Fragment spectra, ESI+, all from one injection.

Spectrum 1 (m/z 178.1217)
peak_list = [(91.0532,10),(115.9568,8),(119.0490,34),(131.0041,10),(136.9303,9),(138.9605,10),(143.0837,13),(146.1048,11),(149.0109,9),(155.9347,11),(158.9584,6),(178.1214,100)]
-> Best ion formula, uncertain: C11H16NO+. A better scan would help confirm this. RT = 354 s

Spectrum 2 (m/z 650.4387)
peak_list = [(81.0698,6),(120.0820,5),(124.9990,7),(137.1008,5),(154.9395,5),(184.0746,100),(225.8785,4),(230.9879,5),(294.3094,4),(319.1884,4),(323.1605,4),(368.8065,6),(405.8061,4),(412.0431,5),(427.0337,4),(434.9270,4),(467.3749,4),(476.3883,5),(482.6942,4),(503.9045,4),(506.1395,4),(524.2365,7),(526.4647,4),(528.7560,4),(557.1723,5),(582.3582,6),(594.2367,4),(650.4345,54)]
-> Probably PC 25:1;O, C33H64NO9P, as [M+H]+. Confidence 0.74. RT = 357 s.
Peaks: 323.1605 C14H28O6P+; 184.0746 C12H10NO+; 124.9990 C2H6O4P+; 81.0698 C6H9+

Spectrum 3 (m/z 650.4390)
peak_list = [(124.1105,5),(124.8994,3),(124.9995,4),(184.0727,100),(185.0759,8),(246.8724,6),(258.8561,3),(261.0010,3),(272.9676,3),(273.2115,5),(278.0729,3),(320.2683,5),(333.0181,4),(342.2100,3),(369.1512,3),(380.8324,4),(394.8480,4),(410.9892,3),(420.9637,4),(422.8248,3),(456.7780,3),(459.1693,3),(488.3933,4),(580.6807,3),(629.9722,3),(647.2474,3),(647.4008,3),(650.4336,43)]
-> Probably PC 25:1;O, C33H64NO9P, as [M+H]+. Confidence 0.74. RT = 358 s.
Peaks: 650.4336 C33H65NO9P+ (precursor); 184.0727 C5H15NO4P+

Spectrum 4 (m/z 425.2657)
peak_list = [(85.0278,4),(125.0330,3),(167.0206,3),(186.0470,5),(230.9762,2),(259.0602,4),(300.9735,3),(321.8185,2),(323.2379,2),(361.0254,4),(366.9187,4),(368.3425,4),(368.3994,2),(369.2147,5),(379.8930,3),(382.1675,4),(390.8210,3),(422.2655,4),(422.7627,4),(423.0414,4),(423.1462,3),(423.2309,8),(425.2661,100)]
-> Best ion formula, uncertain: C25H38NaO4+. This ion alone may not settle the call. RT = 365 s

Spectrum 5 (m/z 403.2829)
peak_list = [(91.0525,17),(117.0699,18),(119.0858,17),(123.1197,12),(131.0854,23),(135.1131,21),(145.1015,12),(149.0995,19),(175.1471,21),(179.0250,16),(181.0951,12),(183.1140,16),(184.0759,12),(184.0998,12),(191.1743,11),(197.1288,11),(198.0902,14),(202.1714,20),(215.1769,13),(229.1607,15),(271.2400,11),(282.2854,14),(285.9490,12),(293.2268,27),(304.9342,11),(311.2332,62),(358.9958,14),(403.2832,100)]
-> Precursor loses C5H8O4 to 271.2400. Low-mass fragments fit 131.0854 C10H11+, 119.0858 C9H11+, 117.0699 C9H9+. RT = 365 s

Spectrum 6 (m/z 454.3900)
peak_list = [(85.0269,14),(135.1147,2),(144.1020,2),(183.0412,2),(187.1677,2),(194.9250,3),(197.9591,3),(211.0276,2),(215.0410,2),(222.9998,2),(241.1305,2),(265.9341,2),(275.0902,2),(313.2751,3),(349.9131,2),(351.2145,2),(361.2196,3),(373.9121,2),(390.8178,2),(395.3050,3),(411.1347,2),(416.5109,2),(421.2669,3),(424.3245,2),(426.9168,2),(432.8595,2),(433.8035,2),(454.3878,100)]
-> Best ion formula, uncertain: C27H52NO4+. A better scan would help confirm this. RT = 368 s

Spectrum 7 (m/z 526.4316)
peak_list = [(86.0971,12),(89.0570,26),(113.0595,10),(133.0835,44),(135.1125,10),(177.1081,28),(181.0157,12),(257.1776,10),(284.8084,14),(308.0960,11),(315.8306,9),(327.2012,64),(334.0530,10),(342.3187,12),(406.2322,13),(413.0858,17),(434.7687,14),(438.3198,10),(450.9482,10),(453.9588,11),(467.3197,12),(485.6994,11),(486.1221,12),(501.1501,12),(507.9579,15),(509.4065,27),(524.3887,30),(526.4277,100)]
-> Best ion formula, uncertain: C27H60NO8+. The call may need more than this one scan. Some main peaks are unassigned, so the spectrum may be mixed. RT = 369 s

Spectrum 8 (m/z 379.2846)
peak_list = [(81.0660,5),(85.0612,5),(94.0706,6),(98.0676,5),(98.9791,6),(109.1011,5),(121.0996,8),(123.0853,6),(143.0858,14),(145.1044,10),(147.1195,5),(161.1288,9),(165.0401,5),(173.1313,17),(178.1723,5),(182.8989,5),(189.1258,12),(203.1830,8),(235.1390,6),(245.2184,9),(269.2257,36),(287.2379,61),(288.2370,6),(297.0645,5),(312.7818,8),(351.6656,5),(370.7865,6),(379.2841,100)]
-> Best ion formula, uncertain: C23H39O4+. RT = 370 s

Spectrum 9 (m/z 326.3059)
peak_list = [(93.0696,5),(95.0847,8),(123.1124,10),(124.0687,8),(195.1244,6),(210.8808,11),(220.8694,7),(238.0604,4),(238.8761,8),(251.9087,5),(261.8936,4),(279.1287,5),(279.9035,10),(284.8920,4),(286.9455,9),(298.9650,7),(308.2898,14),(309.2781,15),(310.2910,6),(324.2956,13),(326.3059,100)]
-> Ion formula C20H40NO2+; adduct and structure open. RT = 371 s

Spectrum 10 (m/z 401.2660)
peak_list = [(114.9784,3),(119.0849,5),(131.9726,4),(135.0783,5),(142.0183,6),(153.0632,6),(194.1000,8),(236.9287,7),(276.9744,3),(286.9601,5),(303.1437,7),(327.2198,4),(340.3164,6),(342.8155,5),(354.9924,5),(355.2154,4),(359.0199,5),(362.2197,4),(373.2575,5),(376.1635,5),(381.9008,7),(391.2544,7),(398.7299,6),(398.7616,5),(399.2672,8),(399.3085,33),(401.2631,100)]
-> Best ion formula, uncertain: C23H38NaO4+. This ion alone may not settle the call. RT = 371 s

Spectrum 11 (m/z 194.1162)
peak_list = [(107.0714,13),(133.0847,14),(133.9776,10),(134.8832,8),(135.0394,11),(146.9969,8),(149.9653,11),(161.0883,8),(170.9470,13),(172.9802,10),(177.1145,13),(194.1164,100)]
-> Best ion formula, uncertain: C11H16NO2+. A better scan would help confirm this. RT = 376 s

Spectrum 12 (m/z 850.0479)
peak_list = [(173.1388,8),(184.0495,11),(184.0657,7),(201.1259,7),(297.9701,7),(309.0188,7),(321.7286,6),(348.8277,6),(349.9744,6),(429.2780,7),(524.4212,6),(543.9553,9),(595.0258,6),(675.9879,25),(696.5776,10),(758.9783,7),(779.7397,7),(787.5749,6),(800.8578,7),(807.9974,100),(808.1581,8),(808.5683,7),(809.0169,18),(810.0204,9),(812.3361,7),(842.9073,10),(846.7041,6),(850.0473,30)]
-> Precursor loses C3H6 to 807.9974. Low-mass fragments fit 173.1388 C7H17N4O+. RT = 377 s

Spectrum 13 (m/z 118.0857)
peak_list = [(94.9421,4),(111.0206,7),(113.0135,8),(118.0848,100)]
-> Best ion formula, uncertain: C5H12NO2+. A better scan would help confirm this. RT = 384 s

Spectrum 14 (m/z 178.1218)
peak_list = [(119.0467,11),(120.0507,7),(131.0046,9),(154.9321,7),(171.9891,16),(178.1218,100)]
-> Best ion formula, uncertain: C11H16NO+. A better scan would help confirm this. RT = 386 s

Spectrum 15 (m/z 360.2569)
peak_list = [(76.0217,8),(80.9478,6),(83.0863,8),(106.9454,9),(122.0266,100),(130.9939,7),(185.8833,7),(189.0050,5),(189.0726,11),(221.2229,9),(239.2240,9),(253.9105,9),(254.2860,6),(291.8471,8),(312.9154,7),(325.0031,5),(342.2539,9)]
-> Likely formula C19H37NO3S ([M+H]+, ion C19H38NO3S+). Confidence 0.72. RT = 403 s.
Possible structures for C19H37NO3S [M+H]+ (probability): N-palmitoyl-cysteine, CCCCCCCCCCCCCCCC(=O)NC(CS)C(=O)O: 0.39; none of these: 0.61
Peaks: 189.0726 C12H13S+ (loss of C7H25NO3); 122.0266 C3H8NO2S+; 76.0217 C2H6NS+

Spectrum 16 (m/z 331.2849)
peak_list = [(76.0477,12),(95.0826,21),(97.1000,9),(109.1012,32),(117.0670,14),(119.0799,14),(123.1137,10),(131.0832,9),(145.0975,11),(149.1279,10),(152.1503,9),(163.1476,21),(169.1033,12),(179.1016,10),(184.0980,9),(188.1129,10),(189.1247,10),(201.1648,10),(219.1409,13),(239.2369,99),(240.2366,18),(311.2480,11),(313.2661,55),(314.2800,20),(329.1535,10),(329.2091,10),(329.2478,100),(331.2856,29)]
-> Best ion formula, uncertain: C19H39O4+. Some main peaks are unassigned, so the spectrum may be mixed. RT = 408 s

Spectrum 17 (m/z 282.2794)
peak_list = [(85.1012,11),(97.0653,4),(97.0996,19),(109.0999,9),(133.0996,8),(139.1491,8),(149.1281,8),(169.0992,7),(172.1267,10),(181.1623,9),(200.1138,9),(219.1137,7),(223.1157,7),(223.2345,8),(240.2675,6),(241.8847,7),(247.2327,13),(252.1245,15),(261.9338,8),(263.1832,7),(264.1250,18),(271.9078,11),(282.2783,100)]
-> Ion formula C18H36NO+; adduct and structure open. A better scan would help confirm this. RT = 408 s

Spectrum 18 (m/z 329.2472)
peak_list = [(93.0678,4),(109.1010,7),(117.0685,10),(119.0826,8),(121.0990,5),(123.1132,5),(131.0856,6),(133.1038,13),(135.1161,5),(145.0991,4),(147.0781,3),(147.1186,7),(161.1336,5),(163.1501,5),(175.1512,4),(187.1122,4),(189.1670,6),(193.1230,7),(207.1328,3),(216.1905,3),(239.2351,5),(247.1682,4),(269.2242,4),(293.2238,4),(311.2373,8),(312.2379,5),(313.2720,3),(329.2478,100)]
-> Ion formula C22H33O2+; adduct and structure open. RT = 409 s

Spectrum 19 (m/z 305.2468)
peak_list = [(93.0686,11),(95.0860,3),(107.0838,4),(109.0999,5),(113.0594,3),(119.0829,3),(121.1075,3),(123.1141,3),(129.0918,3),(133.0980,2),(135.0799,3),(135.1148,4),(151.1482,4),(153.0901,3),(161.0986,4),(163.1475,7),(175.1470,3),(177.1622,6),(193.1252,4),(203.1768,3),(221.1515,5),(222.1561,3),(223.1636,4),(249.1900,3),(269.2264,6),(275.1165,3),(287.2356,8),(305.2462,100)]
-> Ion formula C20H33O2+; adduct and structure open. RT = 417 s

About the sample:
Sample origin: Mus musculus
Mass spectrometer: Bruker impact HD (Q-TOF)
Preparation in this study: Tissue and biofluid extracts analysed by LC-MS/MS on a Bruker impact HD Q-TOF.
Time: embryonic day 17.5
Study: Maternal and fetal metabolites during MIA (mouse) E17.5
